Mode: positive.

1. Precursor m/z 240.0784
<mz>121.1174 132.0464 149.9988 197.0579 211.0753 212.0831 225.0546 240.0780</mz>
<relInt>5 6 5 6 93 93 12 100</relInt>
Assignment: Tentative composition C12H15ClNO2+. tR 758 s.
Assigned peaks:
- m/z 211.0753 C11H14ClNO+•
- m/z 212.0831 C11H15ClNO+ loss of CO
- m/z 225.0546 C11H12ClNO2+•
- m/z 240.0780 precursor
Chance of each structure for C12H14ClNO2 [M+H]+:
- 0.12 2-chloro-5-methoxy-4-pyrrolidin-1-ylbenzaldehyde, COc1cc(C=O)c(Cl)cc1N1CCCC1
- 0.88 something else

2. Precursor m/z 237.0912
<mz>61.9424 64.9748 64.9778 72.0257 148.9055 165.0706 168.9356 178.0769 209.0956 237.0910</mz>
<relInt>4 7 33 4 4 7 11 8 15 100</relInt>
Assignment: Tentative composition C16H13O2+. This ion alone may not settle the call. tR 758 s.

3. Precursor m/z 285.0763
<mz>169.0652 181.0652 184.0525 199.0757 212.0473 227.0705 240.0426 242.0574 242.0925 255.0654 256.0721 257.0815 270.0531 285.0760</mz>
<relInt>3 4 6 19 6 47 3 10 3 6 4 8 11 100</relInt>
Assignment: Ion C16H13O5+, likely [M+H]+ of C16H12O5; structure open. tR 860 s.
Assigned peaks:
- m/z 169.0652 C12H9O+ loss of C4H4O4
- m/z 181.0652 C13H9O+ loss of C3H4O4
- m/z 184.0525 C12H8O2+•
- m/z 199.0757 C13H11O2+ loss of C3H2O3
- m/z 212.0473 C13H8O3+•
- m/z 227.0705 C14H11O3+ loss of C2H2O2
- m/z 242.0574 C14H10O4+•
- m/z 255.0654 C15H11O4+ loss of CH2O
- m/z 257.0815 C15H13O4+ loss of CO
- m/z 270.0531 C15H10O5+•
- m/z 285.0760 precursor

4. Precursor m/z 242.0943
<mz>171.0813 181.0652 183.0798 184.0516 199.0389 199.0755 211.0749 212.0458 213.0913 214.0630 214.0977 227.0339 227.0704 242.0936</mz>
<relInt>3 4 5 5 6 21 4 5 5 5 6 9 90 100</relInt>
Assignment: Ranked ion formulas (unconfirmed): C12H17ClNO2+ (62% of fragment height). tR 862 s.

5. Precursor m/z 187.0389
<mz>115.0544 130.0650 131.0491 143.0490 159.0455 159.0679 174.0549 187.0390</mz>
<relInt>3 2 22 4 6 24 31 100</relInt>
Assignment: Ion C11H7O3+, likely [M+H]+ of C11H6O3; structure open. tR 879 s.

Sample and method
MS platform: Q Exactive
Run type: standard
Material: NIH natural products library pooled plates 8, 10, 18, 20, 28
Method: ddMS2 collision energy 60 eV with in-source fragmentation
Dataset: IIN - Benchmarking dataset - NIH Natural Products - Dilutions and in-source fragmentation experiments
